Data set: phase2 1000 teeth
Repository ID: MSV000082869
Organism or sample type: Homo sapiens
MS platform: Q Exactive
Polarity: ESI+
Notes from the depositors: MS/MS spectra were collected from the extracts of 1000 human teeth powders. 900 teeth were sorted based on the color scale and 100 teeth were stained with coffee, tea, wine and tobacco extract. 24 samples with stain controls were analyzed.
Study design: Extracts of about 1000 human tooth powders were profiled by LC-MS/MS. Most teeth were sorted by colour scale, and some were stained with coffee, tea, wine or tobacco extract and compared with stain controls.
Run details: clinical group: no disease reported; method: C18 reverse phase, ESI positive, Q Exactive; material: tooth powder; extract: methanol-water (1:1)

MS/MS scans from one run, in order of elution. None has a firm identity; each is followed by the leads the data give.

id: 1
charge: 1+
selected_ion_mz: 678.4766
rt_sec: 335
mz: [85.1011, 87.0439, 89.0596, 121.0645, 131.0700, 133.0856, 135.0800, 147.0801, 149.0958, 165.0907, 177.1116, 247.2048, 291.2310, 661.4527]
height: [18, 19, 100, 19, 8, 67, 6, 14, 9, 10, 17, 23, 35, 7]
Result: Tentatively CCCCCCCCCc1ccc(OCCOCCOCCOCCOCCOCCOCCOCCOCCOCCO)cc1 or a related isomer (C35H64O11, [M+NH4]+). Likely class: Phenol ethers. (p = 0.52).
Possible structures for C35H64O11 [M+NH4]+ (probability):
- CCCCCCCCCc1ccc(OCCOCCOCCOCCOCCOCCOCCOCCOCCOCCO)cc1 0.18
- CCCCCCC(C)(C)c1ccc(OCCOCCOCCOCCOCCOCCOCCOCCOCCOCCO)cc1 0.14
- CC(C)CC(C)CC(C)c1ccc(OCCOCCOCCOCCOCCOCCOCCOCCOCCOCCO)cc1 0.06
- something else 0.62
Assigned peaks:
- 661.4527: C35H65O11+ (NH3 lost)
- 291.2310: C19H31O2+
- 247.2048: C17H27O+
- 177.1116: C8H17O4+
- 165.0907: C10H13O2+
- 149.0958: C10H13O+
- 147.0801: C10H11O+
- 135.0800: C9H11O+
- 133.0856: C6H13O3+
- 131.0700: C6H11O3+
- 121.0645: C8H9O+
- 89.0596: C4H9O2+
- 87.0439: C4H7O2+
- 85.1011: C6H13+

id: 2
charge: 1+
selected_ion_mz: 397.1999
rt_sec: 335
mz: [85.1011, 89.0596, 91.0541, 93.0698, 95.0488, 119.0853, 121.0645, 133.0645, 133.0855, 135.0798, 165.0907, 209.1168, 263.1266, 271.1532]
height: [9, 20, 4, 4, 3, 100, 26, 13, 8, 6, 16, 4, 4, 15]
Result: Composition C24H29O5+; not identified further. A better scan would help confirm this. (p = 0.92).
Possible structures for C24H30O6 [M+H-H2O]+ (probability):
- Dimethyldibenzylidene sorbitol, Cc1ccc(C2OC3COC(c4ccc(C)c(C)c4)OC3C(C(O)CO)O2)cc1C 0.17
- Cc1ccc(C)c(C2OC3COC(c4cc(C)ccc4C)OC3C(C(O)CO)O2)c1 0.06
- something else 0.77
Assigned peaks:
- 271.1532: C14H23O5+
- 165.0907: C10H13O2+
- 135.0798: C9H11O+
- 133.0645: C9H9O+
- 121.0645: C8H9O+
- 119.0853: C9H11+
- 85.1011: C6H13+

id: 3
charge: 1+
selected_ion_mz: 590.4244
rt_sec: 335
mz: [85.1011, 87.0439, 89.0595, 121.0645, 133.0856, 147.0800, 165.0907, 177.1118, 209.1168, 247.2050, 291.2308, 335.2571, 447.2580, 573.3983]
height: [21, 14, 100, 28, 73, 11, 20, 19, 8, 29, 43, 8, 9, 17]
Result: Tentatively CCCCCCCCCc1ccc(OCCOCCOCCOCCOCCOCCOCCOCCO)cc1 or a related isomer (C31H56O9, [M+NH4]+). Likely class: Phenol ethers. (p = 0.52).
Possible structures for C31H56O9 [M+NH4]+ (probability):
- CCCCCCCCCc1ccc(OCCOCCOCCOCCOCCOCCOCCOCCO)cc1 0.30
- CCCCCCC(C)(C)c1ccc(OCCOCCOCCOCCOCCOCCOCCOCCO)cc1 0.20
- something else 0.50
Assigned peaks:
- 573.3983: C31H57O9+ (NH3 lost)
- 447.2580: C22H39O9+
- 291.2308: C19H31O2+
- 247.2050: C17H27O+
- 209.1168: C12H17O3+
- 165.0907: C10H13O2+
- 147.0800: C10H11O+
- 121.0645: C8H9O+
- 87.0439: C4H7O2+
- 85.1011: C6H13+

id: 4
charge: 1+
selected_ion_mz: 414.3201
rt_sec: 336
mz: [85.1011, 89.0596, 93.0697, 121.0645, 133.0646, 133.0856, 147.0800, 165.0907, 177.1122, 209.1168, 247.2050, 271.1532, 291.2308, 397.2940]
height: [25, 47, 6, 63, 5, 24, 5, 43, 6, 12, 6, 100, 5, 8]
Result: Likely formula C23H40O5 ([M+NH4]+, ion C23H44NO5+). (p = 1.00).
Possible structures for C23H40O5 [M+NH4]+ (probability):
- CCCCCCC(C)(C)c1ccc(OCCOCCOCCOCCO)cc1 0.30
- something else 0.70
Assigned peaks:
- 397.2940: C23H41O5+ (NH3 lost)
- 271.1532: C14H23O5+
- 209.1168: C12H17O3+
- 165.0907: C10H13O2+
- 147.0800: C10H11O+
- 133.0646: C9H9O+
- 121.0645: C8H9O+
- 93.0697: C7H9+
- 85.1011: C6H13+

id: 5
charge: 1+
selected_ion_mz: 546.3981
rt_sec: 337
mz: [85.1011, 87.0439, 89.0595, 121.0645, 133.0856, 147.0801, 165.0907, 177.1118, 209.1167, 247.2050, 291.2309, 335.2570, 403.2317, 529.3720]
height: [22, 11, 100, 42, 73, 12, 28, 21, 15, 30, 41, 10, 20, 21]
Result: Tentatively CCCCCCCCCc1ccc(OCCOCCOCCOCCOCCOCCOCCO)cc1 or a related isomer (C29H52O8, [M+NH4]+). Likely class: Benzene and substituted derivatives. (p = 0.52).
Possible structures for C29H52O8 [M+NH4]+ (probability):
- CCCCCCCCCc1ccc(OCCOCCOCCOCCOCCOCCOCCO)cc1 0.22
- CCCCCCC(C)(C)c1ccc(OCCOCCOCCOCCOCCOCCOCCO)cc1 0.18
- something else 0.60
Assigned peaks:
- 529.3720: C29H53O8+ (NH3 lost)
- 403.2317: C20H35O8+
- 291.2309: C19H31O2+
- 247.2050: C17H27O+
- 209.1167: C12H17O3+
- 165.0907: C10H13O2+
- 147.0801: C10H11O+
- 121.0645: C8H9O+
- 87.0439: C4H7O2+
- 85.1011: C6H13+

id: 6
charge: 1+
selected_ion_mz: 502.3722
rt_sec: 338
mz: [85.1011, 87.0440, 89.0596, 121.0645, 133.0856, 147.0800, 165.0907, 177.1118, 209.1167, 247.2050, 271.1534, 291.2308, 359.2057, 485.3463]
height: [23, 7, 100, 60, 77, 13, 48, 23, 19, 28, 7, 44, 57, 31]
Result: Tentatively CCCCCCCCCc1ccc(OCCOCCOCCOCCOCCOCCO)cc1 or a related isomer (C27H48O7, [M+NH4]+). Likely class: Benzene and substituted derivatives. (p = 0.51).
Possible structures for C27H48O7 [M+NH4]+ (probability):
- CCCCCCC(C)(C)c1ccc(OCCOCCOCCOCCOCCOCCO)cc1 0.21
- CCCCCCCCCc1ccc(OCCOCCOCCOCCOCCOCCO)cc1 0.14
- something else 0.65
Assigned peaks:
- 485.3463: C27H49O7+ (NH3 lost)
- 359.2057: C18H31O7+
- 271.1534: C14H23O5+
- 247.2050: C17H27O+
- 209.1167: C12H17O3+
- 165.0907: C10H13O2+
- 147.0800: C10H11O+
- 121.0645: C8H9O+
- 87.0440: C4H7O2+
- 85.1011: C6H13+

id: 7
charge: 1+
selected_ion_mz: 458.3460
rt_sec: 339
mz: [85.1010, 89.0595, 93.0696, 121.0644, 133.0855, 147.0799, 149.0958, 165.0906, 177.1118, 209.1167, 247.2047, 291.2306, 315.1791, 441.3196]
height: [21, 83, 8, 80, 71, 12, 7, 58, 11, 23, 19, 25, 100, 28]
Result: Tentatively CCCCCCCCCc1ccc(OCCOCCOCCOCCOCCO)cc1 or a related isomer (C25H44O6, [M+NH4]+). Likely class: Benzene and substituted derivatives. (p = 0.51).
Possible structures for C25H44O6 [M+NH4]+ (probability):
- CCCCCCC(C)(C)c1ccc(OCCOCCOCCOCCOCCO)cc1 0.28
- CCCCCCCCCc1ccc(OCCOCCOCCOCCOCCO)cc1 0.14
- something else 0.58
Assigned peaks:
- 441.3196: C25H45O6+ (NH3 lost)
- 315.1791: C16H27O6+
- 247.2047: C17H27O+
- 209.1167: C12H17O3+
- 165.0906: C10H13O2+
- 149.0958: C10H13O+
- 147.0799: C10H11O+
- 121.0644: C8H9O+
- 93.0696: C7H9+
- 85.1010: C6H13+

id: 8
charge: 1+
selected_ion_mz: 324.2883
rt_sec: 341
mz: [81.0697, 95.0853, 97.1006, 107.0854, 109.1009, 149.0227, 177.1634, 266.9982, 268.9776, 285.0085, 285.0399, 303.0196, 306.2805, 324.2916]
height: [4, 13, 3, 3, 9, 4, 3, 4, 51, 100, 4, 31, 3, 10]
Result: Likely formula C20H34O2 ([M+NH4]+, ion C20H38NO2+). Much of the strong signal is not assigned to this ion.

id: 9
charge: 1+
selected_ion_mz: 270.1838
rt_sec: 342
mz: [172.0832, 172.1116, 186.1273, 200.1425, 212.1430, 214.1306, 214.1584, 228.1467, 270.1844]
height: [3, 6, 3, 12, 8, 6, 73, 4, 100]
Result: Best ion formula, uncertain: C18H24NO+. (p = 0.87).
Possible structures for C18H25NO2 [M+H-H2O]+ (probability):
- Allylprodine, C=CCC1CN(C)CCC1(OC(=O)CC)c1ccccc1 0.30
- something else 0.70
Assigned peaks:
- 270.1844: C18H24NO+ (precursor)
- 214.1584: C15H20N+ (C3H4O lost)
- 212.1430: C15H18N+ (C3H6O lost)
- 200.1425: C14H18N+ (C4H6O lost)
- 172.1116: C12H14N+ (C6H10O lost)

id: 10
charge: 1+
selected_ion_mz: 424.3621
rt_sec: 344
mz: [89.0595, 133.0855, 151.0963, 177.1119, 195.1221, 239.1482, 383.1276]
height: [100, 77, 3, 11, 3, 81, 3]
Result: Likely Laureth-5, CCCCCCCCCCCCOCCOCCOCCOCCOCCO or a close isomer (C22H46O6, [M+NH4]+). Likely class: Organooxygen compounds. (p = 0.77).
Possible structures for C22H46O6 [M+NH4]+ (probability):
- Laureth-5, CCCCCCCCCCCCOCCOCCOCCOCCOCCO 0.49
- CCCCCCCCCCC(C)OCCOCCOCCOCCOCCO 0.17
- CCCCCCCCCC(CC)OCCOCCOCCOCCOCCO 0.09
- CCCCCCCC(CCCC)OCCOCCOCCOCCOCCO 0.04
- something else 0.21
Assigned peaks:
- 239.1482: C10H23O6+

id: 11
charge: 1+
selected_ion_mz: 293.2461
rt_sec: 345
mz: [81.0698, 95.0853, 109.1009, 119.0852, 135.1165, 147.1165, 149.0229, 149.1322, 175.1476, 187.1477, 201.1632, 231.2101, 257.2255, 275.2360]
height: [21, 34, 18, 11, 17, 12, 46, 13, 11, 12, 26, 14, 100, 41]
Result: Likely formula C19H32O2 ([M+H]+, ion C19H33O2+). (p = 0.87).
Assigned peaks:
- 275.2360: C19H31O+ (H2O lost)
- 257.2255: C19H29+ (2 H2O lost)
- 231.2101: C17H27+ (C2H6O2 lost)
- 175.1476: C13H19+
- 149.1322: C11H17+
- 147.1165: C11H15+
- 135.1165: C10H15+
- 119.0852: C9H11+
- 109.1009: C8H13+
- 95.0853: C7H11+
- 81.0698: C6H9+

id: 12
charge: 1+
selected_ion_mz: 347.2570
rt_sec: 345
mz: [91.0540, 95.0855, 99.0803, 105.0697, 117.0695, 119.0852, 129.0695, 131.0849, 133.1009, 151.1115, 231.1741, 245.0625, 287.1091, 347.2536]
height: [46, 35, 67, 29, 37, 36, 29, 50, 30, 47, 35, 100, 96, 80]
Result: Fragments with one fitting formula: 151.1115 C10H15O+, 133.1009 C10H13+, 131.0849 C10H11+, 129.0695 C10H9+, 119.0852 C9H11+, 117.0695 C9H9+, 105.0697 C8H9+, 99.0803 C6H11O+, 95.0855 C7H11+, 91.0540 C7H7+.

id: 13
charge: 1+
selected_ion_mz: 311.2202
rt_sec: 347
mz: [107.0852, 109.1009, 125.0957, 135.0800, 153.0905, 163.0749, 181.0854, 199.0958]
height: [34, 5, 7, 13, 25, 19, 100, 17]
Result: Likely formula C18H30O4 ([M+H]+, ion C18H31O4+). (p = 0.86).
Possible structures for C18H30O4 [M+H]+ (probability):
- CC(C)COC(=O)C1=C(C(=O)OCC(C)C)C(C)CCC1C 0.09
- CC(C(=O)OCC(C)C)=C(C(=O)OCC(C)C)C1CCCC1 0.07
- dibutyl 3,6-dimethylcyclohexene-1,2-dicarboxylate, CCCCOC(=O)C1=C(C(=O)OCCCC)C(C)CCC1C 0.06
- CC1=CCC(C(=O)OCC(C)C)C(C(=O)OCC(C)C)C1C 0.05
- CC1=CC(C)C(C(=O)OCC(C)C)C(C(=O)OCC(C)C)C1 0.04
- something else 0.69
Assigned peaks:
- 199.0958: C10H15O4+
- 181.0854: C10H13O3+
- 163.0749: C10H11O2+
- 153.0905: C9H13O2+
- 135.0800: C9H11O+
- 125.0957: C8H13O+
- 109.1009: C8H13+
- 107.0852: C8H11+

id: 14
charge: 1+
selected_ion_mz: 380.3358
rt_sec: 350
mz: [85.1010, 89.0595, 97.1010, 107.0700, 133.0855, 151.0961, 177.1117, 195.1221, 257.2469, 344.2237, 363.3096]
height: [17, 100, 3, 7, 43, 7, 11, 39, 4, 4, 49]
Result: Likely 3,6,9,12-Tetraoxatetracosan-1-ol, CCCCCCCCCCCCOCCOCCOCCOCCO or a close isomer (C20H42O5, [M+NH4]+). Likely class: Organooxygen compounds. (p = 0.83).
Possible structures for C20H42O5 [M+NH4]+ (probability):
- 3,6,9,12-Tetraoxatetracosan-1-ol, CCCCCCCCCCCCOCCOCCOCCOCCO 0.83
- 2-[2-[2-[2-(3-methylundecoxy)ethoxy]ethoxy]ethoxy]ethanol, CCCCCCCCC(C)CCOCCOCCOCCOCCO 0.06
- something else 0.11
Assigned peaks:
- 363.3096: C20H43O5+ (NH3 lost)
- 195.1221: C8H19O5+
- 151.0961: C6H15O4+
- 107.0700: C4H11O3+
- 85.1010: C6H13+

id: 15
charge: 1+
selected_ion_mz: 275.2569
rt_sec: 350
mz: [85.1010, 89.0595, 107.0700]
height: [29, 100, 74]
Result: Likely 2-(2-dodecoxyethoxy)ethanol, CCCCCCCCCCCCOCCOCCO or a close isomer (C16H34O3, [M+H]+). Likely class: Organooxygen compounds. (p = 0.76).
Possible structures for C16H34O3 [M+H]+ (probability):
- 2-(2-dodecoxyethoxy)ethanol, CCCCCCCCCCCCOCCOCCO 0.76
- something else 0.24
Assigned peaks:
- 107.0700: C4H11O3+
- 85.1010: C6H13+
